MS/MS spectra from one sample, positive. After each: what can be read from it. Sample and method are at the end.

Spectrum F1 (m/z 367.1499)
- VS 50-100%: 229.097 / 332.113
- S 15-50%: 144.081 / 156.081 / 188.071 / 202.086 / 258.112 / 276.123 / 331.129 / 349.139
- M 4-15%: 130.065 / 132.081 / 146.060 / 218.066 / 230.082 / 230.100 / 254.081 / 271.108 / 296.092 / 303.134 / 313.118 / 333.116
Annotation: Likely 1-beta-D-Glucopyranosyl-L-tryptophan, NC(Cc1cn(C2OC(CO)C(O)C(O)C2O)c2ccccc12)C(=O)O or a close isomer (C17H22N2O7, [M+H]+). Elutes at 49 s.
Peak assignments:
  130.065 C9H8N+
  132.081 C9H10N+
  144.081 C10H10N+
  146.060 C9H8NO+
  156.081 C11H10N+
  188.071 C11H10NO2+
  202.086 C12H12NO2+
  218.066 C8H12NO6+
  229.097 C13H13N2O2+
  230.082 C13H12NO3+
  254.081 C15H12NO3+
  258.112 C15H16NO3+
  271.108 C15H15N2O3+ (loss of C2H8O4)
  276.123 C15H18NO4+ (loss of C2H5NO3)
  296.092 C17H14NO4+ (loss of H9NO3)
  303.134 C16H19N2O4+ (loss of CH2O2 + H2O)
  313.118 C17H17N2O4+ (loss of 3 H2O)
  331.129 C17H19N2O5+ (loss of 2 H2O)
  332.113 C17H18NO6+ (loss of H2O + NH3)
  349.139 C17H21N2O6+ (loss of H2O)
Chance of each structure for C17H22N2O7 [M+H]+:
  Tryptophan 2-C-mannoside, NC(Cc1c(C2OC(CO)C(O)C(O)C2O)[nH]c2ccccc12)C(=O)O, p=30%
  1-beta-D-Glucopyranosyl-L-tryptophan, NC(Cc1cn(C2OC(CO)C(O)C(O)C2O)c2ccccc12)C(=O)O, p=22%
  O=C(O)C1Cc2c([nH]c3ccccc23)C(C(O)C(O)C(O)C(O)CO)N1, p=3%
  something else, p=45%

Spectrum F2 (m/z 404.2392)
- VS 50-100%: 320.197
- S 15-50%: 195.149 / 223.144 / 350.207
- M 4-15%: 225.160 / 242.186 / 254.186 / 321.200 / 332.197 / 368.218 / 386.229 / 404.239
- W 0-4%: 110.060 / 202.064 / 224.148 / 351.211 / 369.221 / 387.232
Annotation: Ion C18H34N3O7+, likely [M+H]+ of C18H33N3O7; structure open. Elutes at 42 s.
Peak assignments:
  195.149 C11H19N2O+
  223.144 C12H19N2O2+
  225.160 C12H21N2O2+
  242.186 C12H24N3O2+
  254.186 C13H24N3O2+
  320.197 C17H26N3O3+ (loss of CH8O4)
  332.197 C18H26N3O3+ (loss of H8O4)
  350.207 C18H28N3O4+ (loss of 3 H2O)
  368.218 C18H30N3O5+ (loss of 2 H2O)
  386.229 C18H32N3O6+ (loss of H2O)
  404.239 C18H34N3O7+ (precursor)

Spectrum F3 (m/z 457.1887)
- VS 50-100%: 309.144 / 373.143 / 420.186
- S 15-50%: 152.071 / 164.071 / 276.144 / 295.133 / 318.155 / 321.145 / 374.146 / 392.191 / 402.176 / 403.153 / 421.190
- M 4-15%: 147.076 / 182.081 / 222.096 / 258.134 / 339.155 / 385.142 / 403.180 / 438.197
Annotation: By mass alone: 152.071 C8H10NO2+, 147.076 C5H11N2O3+. Elutes at 46 s.

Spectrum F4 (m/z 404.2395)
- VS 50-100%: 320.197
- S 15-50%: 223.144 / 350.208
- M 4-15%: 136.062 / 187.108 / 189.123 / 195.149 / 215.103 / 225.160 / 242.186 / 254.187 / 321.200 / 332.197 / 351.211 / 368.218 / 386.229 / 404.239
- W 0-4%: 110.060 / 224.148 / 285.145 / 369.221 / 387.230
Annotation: Ion C18H34N3O7+, likely [M+H]+ of C18H33N3O7; structure open. Elutes at 47 s.
Peak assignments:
  187.108 C8H15N2O3+
  189.123 C8H17N2O3+
  195.149 C11H19N2O+
  215.103 C9H15N2O4+
  223.144 C12H19N2O2+
  225.160 C12H21N2O2+
  242.186 C12H24N3O2+
  254.187 C13H24N3O2+
  320.197 C17H26N3O3+ (loss of CH8O4)
  332.197 C18H26N3O3+ (loss of H8O4)
  350.208 C18H28N3O4+ (loss of 3 H2O)
  368.218 C18H30N3O5+ (loss of 2 H2O)
  386.229 C18H32N3O6+ (loss of H2O)
  404.239 C18H34N3O7+ (precursor)

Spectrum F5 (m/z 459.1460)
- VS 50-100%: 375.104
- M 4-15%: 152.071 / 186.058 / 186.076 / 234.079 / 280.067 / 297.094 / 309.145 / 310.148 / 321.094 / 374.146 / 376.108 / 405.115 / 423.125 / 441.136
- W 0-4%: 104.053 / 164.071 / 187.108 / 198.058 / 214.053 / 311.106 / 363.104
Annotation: Precursor loses 2 H2O to 423.125, 3 H2O to 405.115. Elutes at 48 s.

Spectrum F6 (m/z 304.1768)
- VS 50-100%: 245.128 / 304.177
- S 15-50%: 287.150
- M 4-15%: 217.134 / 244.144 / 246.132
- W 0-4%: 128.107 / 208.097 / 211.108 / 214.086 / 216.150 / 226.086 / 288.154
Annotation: Tentatively N=C(N)NCCCC1NC(=O)C(Cc2ccccc2)NC1=O or a related isomer (C15H21N5O2, [M+H]+). Likely class: Carboxylic acids and derivatives. Elutes at 47 s.
Peak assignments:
  214.086 C13H12NO2+ (loss of C2H10N4)
  217.134 C13H17N2O+ (loss of C2H5N3O)
  244.144 C14H18N3O+ (loss of CH4N2O)
  245.128 C14H17N2O2+ (loss of CH5N3)
  287.150 C15H19N4O2+ (loss of NH3)
  304.177 C15H22N5O2+ (precursor)
Chance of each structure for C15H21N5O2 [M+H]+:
  N=C(N)NCCCC1NC(=O)C(Cc2ccccc2)NC1=O, p=63%
  something else, p=37%

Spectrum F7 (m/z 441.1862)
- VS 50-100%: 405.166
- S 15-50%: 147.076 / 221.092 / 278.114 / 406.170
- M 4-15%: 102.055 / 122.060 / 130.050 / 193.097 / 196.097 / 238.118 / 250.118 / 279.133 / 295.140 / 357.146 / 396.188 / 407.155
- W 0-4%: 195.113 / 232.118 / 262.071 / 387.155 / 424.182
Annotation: Ion C20H29N2O9+, likely [M+H]+ of C20H28N2O9; structure open. A better scan would help confirm this. Elutes at 42 s.
Peak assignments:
  102.055 C4H8NO2+
  122.060 C7H8NO+
  130.050 C5H8NO3+
  147.076 C5H11N2O3+
  193.097 C10H13N2O2+
  196.097 C10H14NO3+
  221.092 C11H13N2O3+
  279.133 C14H19N2O4+
  295.140 C12H23O8+
  357.146 C19H21N2O5+ (loss of CH8O4)
  405.166 C20H25N2O7+ (loss of 2 H2O)

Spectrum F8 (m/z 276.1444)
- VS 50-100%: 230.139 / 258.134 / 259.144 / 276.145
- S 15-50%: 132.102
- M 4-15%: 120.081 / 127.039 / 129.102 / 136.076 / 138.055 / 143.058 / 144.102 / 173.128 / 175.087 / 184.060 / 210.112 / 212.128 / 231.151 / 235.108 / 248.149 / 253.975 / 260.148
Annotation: Ion C12H22NO6+, likely [M+H]+ of C12H21NO6; structure open. A better scan would help confirm this. Elutes at 36 s.
Peak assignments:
  120.081 C8H10N+
  127.039 C6H7O3+
  132.102 C6H14NO2+
  136.076 C8H10NO+
  138.055 C7H8NO2+
  144.102 C7H14NO2+
  210.112 C11H16NO3+ (loss of CH6O3)
  212.128 C11H18NO3+ (loss of CH2O2 + H2O)
  230.139 C11H20NO4+ (loss of CH2O2)
  248.149 C11H22NO5+ (loss of CO)
  258.134 C12H20NO5+ (loss of H2O)
  276.145 C12H22NO6+ (precursor)

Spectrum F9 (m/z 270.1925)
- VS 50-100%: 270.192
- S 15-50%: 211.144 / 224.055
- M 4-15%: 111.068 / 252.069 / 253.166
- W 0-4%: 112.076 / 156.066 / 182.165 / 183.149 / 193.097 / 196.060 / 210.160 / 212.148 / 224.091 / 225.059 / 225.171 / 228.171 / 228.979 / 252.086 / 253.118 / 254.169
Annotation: Tentatively cyclo(L-Leu-Arg), CC(C)CC1NC(=O)C(CCCNC(=N)N)NC1=O or a related isomer (C12H23N5O2, [M+H]+). Likely class: Carboxylic acids and derivatives. Elutes at 41 s.
Peak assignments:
  183.149 C10H19N2O+ (loss of C2H5N3O)
  211.144 C11H19N2O2+ (loss of CH5N3)
  253.166 C12H21N4O2+ (loss of NH3)
  270.192 C12H24N5O2+ (precursor)
Chance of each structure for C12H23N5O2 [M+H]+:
  cyclo(L-Leu-Arg), CC(C)CC1NC(=O)C(CCCNC(=N)N)NC1=O, p=43%
  CCC(C)C1NC(=O)C(CCCNC(=N)N)NC1=O (in silico), p=4%
  something else, p=53%

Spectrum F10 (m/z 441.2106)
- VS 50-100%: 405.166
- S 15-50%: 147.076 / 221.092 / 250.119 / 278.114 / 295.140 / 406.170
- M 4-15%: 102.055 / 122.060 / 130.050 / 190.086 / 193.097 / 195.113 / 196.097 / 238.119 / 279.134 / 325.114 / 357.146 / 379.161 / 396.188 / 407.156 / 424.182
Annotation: Precursor loses CH3NO to 396.188. By mass alone: 147.076 C5H11N2O3+, 130.050 C5H8NO3+, 122.060 C7H8NO+, 102.055 C4H8NO2+. Formula candidates: C16H34N4O8P+, score 0.15; C18H29N6O7+, score 0.11. Elutes at 48 s.

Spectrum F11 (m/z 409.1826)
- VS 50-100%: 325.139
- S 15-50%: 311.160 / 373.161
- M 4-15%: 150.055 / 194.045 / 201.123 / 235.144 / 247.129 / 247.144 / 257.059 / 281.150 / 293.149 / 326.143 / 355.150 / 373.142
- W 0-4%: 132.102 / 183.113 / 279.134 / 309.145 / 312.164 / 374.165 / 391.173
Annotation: Ion C16H29N2O10+, likely [M+H]+ of C16H28N2O10; structure open. Elutes at 49 s.
Peak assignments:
  150.055 C8H8NO2+
  194.045 C9H8NO4+
  201.123 C9H17N2O3+
  235.144 C13H19N2O2+
  247.129 C10H19N2O5+
  247.144 C14H19N2O2+
  281.150 C14H21N2O4+
  293.149 C15H21N2O4+
  311.160 C15H23N2O5+ (loss of CH6O5)
  325.139 C15H21N2O6+ (loss of CH8O4)
  355.150 C16H23N2O7+ (loss of 3 H2O)
  373.161 C16H25N2O8+ (loss of 2 H2O)

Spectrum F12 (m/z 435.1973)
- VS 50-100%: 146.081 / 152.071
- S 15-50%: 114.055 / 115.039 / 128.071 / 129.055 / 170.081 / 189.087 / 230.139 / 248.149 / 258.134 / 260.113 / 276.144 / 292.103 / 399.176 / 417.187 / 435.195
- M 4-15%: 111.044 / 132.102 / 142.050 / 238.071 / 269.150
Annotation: Ion C18H31N2O10+, likely [M+H]+ of C18H30N2O10; structure open. A better scan would help confirm this. Elutes at 44 s.
Peak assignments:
  111.044 C6H7O2+
  114.055 C5H8NO2+
  115.039 C5H7O3+
  128.071 C6H10NO2+
  129.055 C6H9O3+
  132.102 C6H14NO2+
  142.050 C6H8NO3+
  146.081 C6H12NO3+
  152.071 C8H10NO2+
  170.081 C8H12NO3+
  189.087 C7H13N2O4+
  230.139 C11H20NO4+
  238.071 C11H12NO5+
  248.149 C11H22NO5+
  258.134 C12H20NO5+
  260.113 C11H18NO6+
  269.150 C13H21N2O4+
  276.144 C12H22NO6+
  292.103 C11H18NO8+
  399.176 C18H27N2O8+ (loss of 2 H2O)
  417.187 C18H29N2O9+ (loss of H2O)
  435.195 C18H31N2O10+ (precursor)

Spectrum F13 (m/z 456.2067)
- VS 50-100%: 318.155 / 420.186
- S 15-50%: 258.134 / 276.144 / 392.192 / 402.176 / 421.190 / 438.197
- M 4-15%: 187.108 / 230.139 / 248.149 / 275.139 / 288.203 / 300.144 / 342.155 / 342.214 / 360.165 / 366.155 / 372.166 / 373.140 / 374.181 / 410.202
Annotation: Ion C18H34NO12+, likely [M+H]+ of C18H33NO12; structure open. Elutes at 38 s.
Peak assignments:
  230.139 C11H20NO4+
  248.149 C11H22NO5+
  258.134 C12H20NO5+
  276.144 C12H22NO6+
  318.155 C14H24NO7+
  342.155 C16H24NO7+
  342.214 C14H32NO8+
  360.165 C16H26NO8+ (loss of C2H8O4)
  366.155 C18H24NO7+ (loss of H10O5)
  372.166 C17H26NO8+ (loss of CH8O4)
  374.181 C17H28NO8+ (loss of CH6O4)
  392.192 C17H30NO9+ (loss of CH2O2 + H2O)
  402.176 C18H28NO9+ (loss of 3 H2O)
  410.202 C17H32NO10+ (loss of CH2O2)
  420.186 C18H30NO10+ (loss of 2 H2O)
  438.197 C18H32NO11+ (loss of H2O)
Chance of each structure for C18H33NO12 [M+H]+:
  CC(C)CC(NCC1(O)OCC(O)C(OC2OC(CO)C(O)C(O)C2O)C1O)C(=O)O, p=8%
  CCC(C)C(C(=O)O)N(CC1(O)OCC(O)C(O)C1O)CC1(O)OCC(O)C(O)C1O (in silico), p=4%
  something else, p=88%

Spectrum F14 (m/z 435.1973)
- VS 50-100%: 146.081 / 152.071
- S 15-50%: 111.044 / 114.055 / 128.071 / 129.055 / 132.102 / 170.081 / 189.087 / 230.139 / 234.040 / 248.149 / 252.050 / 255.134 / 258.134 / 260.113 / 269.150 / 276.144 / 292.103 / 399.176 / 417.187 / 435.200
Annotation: Best ion formula, uncertain: C18H31N2O10+. A better scan would help confirm this. Elutes at 39 s.
Peak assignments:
  111.044 C6H7O2+
  114.055 C5H8NO2+
  128.071 C6H10NO2+
  129.055 C6H9O3+
  132.102 C6H14NO2+
  146.081 C6H12NO3+
  152.071 C8H10NO2+
  170.081 C8H12NO3+
  189.087 C7H13N2O4+
  230.139 C11H20NO4+
  234.040 C11H8NO5+
  248.149 C11H22NO5+
  255.134 C12H19N2O4+
  258.134 C12H20NO5+
  260.113 C11H18NO6+
  269.150 C13H21N2O4+
  276.144 C12H22NO6+
  292.103 C11H18NO8+
  399.176 C18H27N2O8+ (loss of 2 H2O)
  417.187 C18H29N2O9+ (loss of H2O)
  435.200 C18H31N2O10+ (precursor)

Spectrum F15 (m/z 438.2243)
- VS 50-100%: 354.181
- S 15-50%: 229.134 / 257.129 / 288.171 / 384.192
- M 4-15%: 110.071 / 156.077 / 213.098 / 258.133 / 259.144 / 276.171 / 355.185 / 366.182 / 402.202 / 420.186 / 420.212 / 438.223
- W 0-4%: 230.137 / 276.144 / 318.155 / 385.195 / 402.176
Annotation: Ion C21H32N3O7+, likely [M+H]+ of C21H31N3O7; structure open. Elutes at 42 s.
Peak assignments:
  110.071 C5H8N3+
  156.077 C6H10N3O2+
  213.098 C7H17O7+
  229.134 C14H17N2O+
  257.129 C15H17N2O2+
  259.144 C15H19N2O2+
  276.171 C15H22N3O2+
  288.171 C16H22N3O2+
  354.181 C20H24N3O3+ (loss of CH8O4)
  366.182 C21H24N3O3+ (loss of H8O4)
  384.192 C21H26N3O4+ (loss of 3 H2O)
  402.202 C21H28N3O5+ (loss of 2 H2O)
  420.212 C21H30N3O6+ (loss of H2O)
  438.223 C21H32N3O7+ (precursor)

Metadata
Sample origin: Tumebacillus sp. BK434
MS platform: Q Exactive
Extract: methanol-water (1:1)
Medium: R2A
Material: culture supernatant
Method: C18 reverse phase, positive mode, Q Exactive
Strain: Tumebacillus sp. BK434
Title: Populus trees 153 microbial isolates
Tags: Populus tree, Plant-microbiome
